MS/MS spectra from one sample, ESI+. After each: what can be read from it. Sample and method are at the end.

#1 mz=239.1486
89.0602 (999, C4H9O2+ (*CCOCCO)), 133.0860 (457, C6H13O3+ (*CCOCCOCCO)), 195.1229 (111, C8H19O5+ (C2H4O lost)), 217.9595 (91), 194.9432 (84), 90.0635 (63), 177.1121 (47, C8H17O4+ (*CCOCCOCCOCCO)), 107.0717 (38), 151.0984 (35), 223.0980 (30), 134.0905 (26), 181.0512 (25)
Annotation: Likely pentaethylene glycol, OCCOCCOCCOCCOCCO (C10H22O6, [M+H]+). This scan alone may not settle the call. It comes off at 52 s.
Structure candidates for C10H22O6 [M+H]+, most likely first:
- 74% pentaethylene glycol, OCCOCCOCCOCCOCCO
- 26% none of these

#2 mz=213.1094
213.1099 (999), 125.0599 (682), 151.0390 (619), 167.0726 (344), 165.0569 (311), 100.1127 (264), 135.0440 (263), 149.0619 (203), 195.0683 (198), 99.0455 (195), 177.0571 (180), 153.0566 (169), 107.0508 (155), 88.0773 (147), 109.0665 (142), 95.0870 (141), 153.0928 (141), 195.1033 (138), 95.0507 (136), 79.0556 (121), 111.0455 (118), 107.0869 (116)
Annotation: Ion formula probably C9H18NaO4+. The call may need more than this one scan. Much of the strong signal is not assigned to this ion. It comes off at 53 s.

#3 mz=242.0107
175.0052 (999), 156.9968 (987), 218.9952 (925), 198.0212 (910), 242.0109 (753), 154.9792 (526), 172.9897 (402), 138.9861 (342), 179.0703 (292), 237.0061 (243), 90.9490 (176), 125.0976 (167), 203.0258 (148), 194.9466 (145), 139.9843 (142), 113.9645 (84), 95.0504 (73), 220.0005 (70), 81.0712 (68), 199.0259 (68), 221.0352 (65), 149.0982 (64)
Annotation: Likely iron adduct ion: FeC8H12NO4+. It comes off at 53 s.

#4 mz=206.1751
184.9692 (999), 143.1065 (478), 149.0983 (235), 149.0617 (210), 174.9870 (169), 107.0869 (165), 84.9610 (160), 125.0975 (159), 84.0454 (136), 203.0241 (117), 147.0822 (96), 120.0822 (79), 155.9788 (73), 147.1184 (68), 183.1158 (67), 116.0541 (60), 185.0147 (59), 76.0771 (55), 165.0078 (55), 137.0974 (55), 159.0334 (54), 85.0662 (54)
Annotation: Ion formula probably C10H24NO3+. This scan alone may not settle the call. Much of the strong signal is not assigned to this ion. It comes off at 55 s.

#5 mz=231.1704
86.0969 (999, C5H12N+), 184.1165 (179), 118.0864 (151, C5H12NO2+), 231.1702 (118, precursor), 84.0450 (104, C4H6NO+), 87.1004 (88), 185.1649 (79, C10H21N2O+ (CH2O2 lost)), 185.1210 (72), 119.0914 (68), 132.1020 (67, C6H14NO2+ (C5H9NO lost)), 85.0491 (59), 215.0398 (52), 107.0872 (51), 183.1159 (48), 130.1244 (41), 177.0360 (35), 173.0409 (34), 97.0661 (34), 174.1294 (31)
Annotation: Ion C11H23N2O3+, likely [M+H]+ of C11H22N2O3; structure open. This scan alone may not settle the call. It comes off at 56 s.

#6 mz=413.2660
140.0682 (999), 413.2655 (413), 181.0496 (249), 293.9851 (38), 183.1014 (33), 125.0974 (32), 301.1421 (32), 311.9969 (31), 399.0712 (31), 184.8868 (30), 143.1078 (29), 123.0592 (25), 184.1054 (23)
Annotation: Composition C24H38NaO4+; not identified further. This scan alone may not settle the call. Much of the strong signal is not assigned to this ion. It comes off at 56 s.

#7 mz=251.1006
251.1004 (999, precursor), 166.0861 (376, C9H12NO2+ (CH4NNaO2 lost)), 235.1075 (268), 120.0810 (207, C8H10N+), 125.0978 (165), 152.0320 (165, C5H7NNaO3+ (C5H9NO lost)), 107.0859 (106, C8H11+), 121.0398 (86, C6H5N2O+), 207.1128 (82), 183.0993 (71, C8H16NaO3+ (C2N2O lost)), 200.9220 (42), 228.9173 (42), 143.1084 (39), 193.0866 (17), 246.9261 (16), 116.9670 (15), 183.0152 (14), 218.9320 (13), 95.0506 (13), 162.0938 (13), 211.0102 (12), 103.0399 (12)
Annotation: Ion formula probably C10H16N2NaO4+. This scan alone may not settle the call. It comes off at 56 s.
Structure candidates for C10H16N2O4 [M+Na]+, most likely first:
- 23% 3-(3,6-dioxo-5-propan-2-ylpiperazin-2-yl)propanoic acid, CC(C)C1NC(=O)C(CCC(=O)O)NC1=O
- 77% none of these

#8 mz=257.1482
140.0681 (999, C5H11NNaO2+), 89.0602 (128, C4H9O2+), 133.0860 (76, C6H13O3+), 239.1485 (75), 123.1170 (62, C9H15+), 231.0806 (53), 141.0717 (51), 84.0813 (30), 240.1546 (23)
Annotation: Ion formula probably C10H22N2NaO4+. This scan alone may not settle the call. It comes off at 56 s.

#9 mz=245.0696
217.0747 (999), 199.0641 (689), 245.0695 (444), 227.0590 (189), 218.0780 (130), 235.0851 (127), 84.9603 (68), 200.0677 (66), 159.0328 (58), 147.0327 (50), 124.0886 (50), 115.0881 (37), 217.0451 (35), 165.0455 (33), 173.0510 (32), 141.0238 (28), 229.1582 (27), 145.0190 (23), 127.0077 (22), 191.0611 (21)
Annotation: Reads as metal adduct ion. It comes off at 57 s.

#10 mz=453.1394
139.0390 (999, C7H7O3+), 123.0443 (488, C7H7O2+), 291.0862 (385, C15H15O6+), 165.0571 (231), 140.0699 (166), 147.0461 (151), 140.0441 (91), 207.0687 (80), 292.0928 (52), 181.0514 (35), 124.0482 (35), 273.0804 (28), 140.0344 (22)
Annotation: Tentatively Catechin-5-O-glucoside, OCC1OC(Oc2cc(O)cc3c2CC(O)C(c2ccc(O)c(O)c2)O3)C(O)C(O)C1O or a related isomer (C21H24O11, [M+H]+). This scan alone may not settle the call. It comes off at 57 s.
Structure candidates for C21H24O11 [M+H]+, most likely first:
- 16% Catechin-5-O-glucoside, OCC1OC(Oc2cc(O)cc3c2CC(O)C(c2ccc(O)c(O)c2)O3)C(O)C(O)C1O
- 15% Catechin 7-O-glucopyranoside, OCC1OC(Oc2cc(O)c3c(c2)OC(c2ccc(O)c(O)c2)C(O)C3)C(O)C(O)C1O
- 6% Catechin 3-O-glucose, OCC1OC(OC2Cc3c(O)cc(O)cc3OC2c2ccc(O)c(O)c2)C(O)C(O)C1O
- 4% OCC1OC(CO)(OC2Cc3c(O)cc(O)cc3OC2c2ccc(O)c(O)c2)C(O)C1O
- 4% Catechin 3'-glucoside, OCC1OC(Oc2cc(C3Oc4cc(O)cc(O)c4CC3O)ccc2O)C(O)C(O)C1O
- 55% none of these

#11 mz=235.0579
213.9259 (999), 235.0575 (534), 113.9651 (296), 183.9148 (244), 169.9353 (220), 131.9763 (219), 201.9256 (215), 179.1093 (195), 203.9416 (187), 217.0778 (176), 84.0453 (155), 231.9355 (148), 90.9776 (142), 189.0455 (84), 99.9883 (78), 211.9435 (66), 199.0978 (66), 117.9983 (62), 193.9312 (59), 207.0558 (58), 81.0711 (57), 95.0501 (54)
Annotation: Ion formula probably C10H12NaO5+. This scan alone may not settle the call. Much of the strong signal is not assigned to this ion. It comes off at 58 s.

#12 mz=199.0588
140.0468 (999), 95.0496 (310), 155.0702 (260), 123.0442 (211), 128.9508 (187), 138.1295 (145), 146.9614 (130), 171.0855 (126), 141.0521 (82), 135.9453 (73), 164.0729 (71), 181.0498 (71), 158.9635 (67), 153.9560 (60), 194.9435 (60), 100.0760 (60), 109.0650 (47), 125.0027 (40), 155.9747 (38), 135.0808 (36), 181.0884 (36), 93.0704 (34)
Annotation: Mass differences fit CO2 to 155.0702. Fragments with one fitting formula: 123.0442 C7H7O2+, 95.0496 C6H7O+. No formula scored well. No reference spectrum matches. It comes off at 58 s.

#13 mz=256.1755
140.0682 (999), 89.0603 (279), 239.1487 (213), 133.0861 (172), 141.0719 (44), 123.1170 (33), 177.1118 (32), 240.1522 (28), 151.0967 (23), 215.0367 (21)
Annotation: Composition C10H26NO6+; not identified further. Much of the strong signal is not assigned to this ion. It comes off at 58 s.

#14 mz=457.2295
140.0682 (999), 229.1184 (920, C10H17N2O4+), 183.1129 (783, C9H15N2O2+), 118.0865 (374, C5H12NO2+), 84.0458 (164), 297.0380 (142), 230.1250 (121), 211.1102 (52), 315.0466 (49), 125.0972 (44, C8H13O+), 184.1177 (39), 257.1090 (37), 88.0683 (34), 88.0630 (33), 159.0659 (32), 298.0435 (30)
Annotation: Ion formula probably C20H33N4O8+. It comes off at 59 s.

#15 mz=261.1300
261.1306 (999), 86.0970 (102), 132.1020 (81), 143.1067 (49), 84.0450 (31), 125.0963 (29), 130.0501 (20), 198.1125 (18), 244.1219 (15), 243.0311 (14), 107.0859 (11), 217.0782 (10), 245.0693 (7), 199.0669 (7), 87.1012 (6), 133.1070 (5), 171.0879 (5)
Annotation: Fragments with one fitting formula: 171.0879 C6H11N4O2+, 125.0963 C8H13O+, 107.0859 C8H11+. Candidate ion formulas, none certain: C8H17N6O4+ (score 0.23, explains 65%). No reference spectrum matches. It comes off at 59 s.

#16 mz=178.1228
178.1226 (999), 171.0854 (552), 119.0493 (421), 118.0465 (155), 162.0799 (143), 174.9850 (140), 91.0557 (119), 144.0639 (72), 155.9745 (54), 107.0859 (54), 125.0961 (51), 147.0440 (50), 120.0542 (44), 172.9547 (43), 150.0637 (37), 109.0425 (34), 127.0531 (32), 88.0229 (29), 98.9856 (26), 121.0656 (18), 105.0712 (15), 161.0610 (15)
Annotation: Ion formula probably C11H16NO+. It comes off at 59 s.

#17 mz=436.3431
149.0233 (999, C8H5O3+), 167.0361 (175), 140.0703 (161, C7H10NO2+), 150.0283 (50), 259.9598 (42), 317.7349 (41), 203.0513 (40), 127.0392 (34)
Annotation: Ion formula probably C26H46NO4+. It comes off at 59 s.

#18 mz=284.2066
239.1488 (999, C10H23O6+ (C2H7N lost)), 89.0602 (486, C4H9O2+), 133.0860 (463, C6H13O3+), 240.1523 (138), 177.1122 (80), 151.0967 (50, C6H15O4+), 195.1256 (36), 134.0911 (36), 257.0807 (32), 90.0646 (23)
Annotation: Tentatively 3,6,9,12,15-Pentaoxaheptadecan-1-ol, CCOCCOCCOCCOCCOCCO (C12H26O6, [M+NH4]+). It comes off at 61 s.
Structure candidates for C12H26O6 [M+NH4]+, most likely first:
- 55% 3,6,9,12,15-Pentaoxaheptadecan-1-ol, CCOCCOCCOCCOCCOCCO
- 45% none of these

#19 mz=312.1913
312.1914 (999, precursor), 266.1859 (373, C14H24N3O2+ (CH2O2 lost)), 110.0729 (357), 156.0770 (247, C6H10N3O2+), 183.1018 (179, C10H15O3+), 267.0558 (146), 95.0615 (66, C5H7N2+), 213.1255 (65, C13H15N3+•), 308.9048 (59), 136.0773 (52), 285.0786 (40), 114.0927 (39), 104.0540 (38), 217.0773 (38), 199.0661 (36), 248.9042 (35), 255.1233 (33), 136.0674 (29), 126.8352 (28), 167.1130 (28), 91.9233 (27), 214.8780 (27)
Annotation: Ion C15H26N3O4+, likely [M+H]+ of C15H25N3O4; structure open. It comes off at 61 s.

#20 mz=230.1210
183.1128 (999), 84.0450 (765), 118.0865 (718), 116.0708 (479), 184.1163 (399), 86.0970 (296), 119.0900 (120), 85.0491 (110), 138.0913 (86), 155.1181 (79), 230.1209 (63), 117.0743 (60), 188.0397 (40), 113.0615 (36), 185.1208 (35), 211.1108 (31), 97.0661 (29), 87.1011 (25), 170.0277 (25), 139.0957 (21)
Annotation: Tentatively Pyroglutamylvaline, CC(C)C(NC(=O)C1CCC(=O)N1)C(=O)O or a related isomer (C10H16N2O4, [M+H]+). The selected precursor is its M+1 isotope peak. It comes off at 63 s.

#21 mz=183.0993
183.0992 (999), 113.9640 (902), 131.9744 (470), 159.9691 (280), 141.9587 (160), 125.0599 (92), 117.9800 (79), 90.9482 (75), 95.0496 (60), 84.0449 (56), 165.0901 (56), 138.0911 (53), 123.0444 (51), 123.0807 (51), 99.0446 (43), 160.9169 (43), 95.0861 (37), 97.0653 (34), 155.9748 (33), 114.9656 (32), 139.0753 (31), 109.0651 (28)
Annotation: Ion formula probably C6H11N6O+. This scan alone may not settle the call. Much of the strong signal is not assigned to this ion. It comes off at 64 s.

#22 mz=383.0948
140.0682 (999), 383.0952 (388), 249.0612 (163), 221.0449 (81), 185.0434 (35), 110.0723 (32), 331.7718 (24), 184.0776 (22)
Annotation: Composition C15H20NaO10+; not identified further. This scan alone may not settle the call. Much of the strong signal is not assigned to this ion. It comes off at 64 s.

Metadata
Listed for the study as a whole: Homo sapiens, environmental samples
Instrument: Orbitrap (Q-Exactive)
Study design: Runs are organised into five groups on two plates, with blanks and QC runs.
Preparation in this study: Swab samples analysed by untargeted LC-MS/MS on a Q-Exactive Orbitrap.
Material: swab
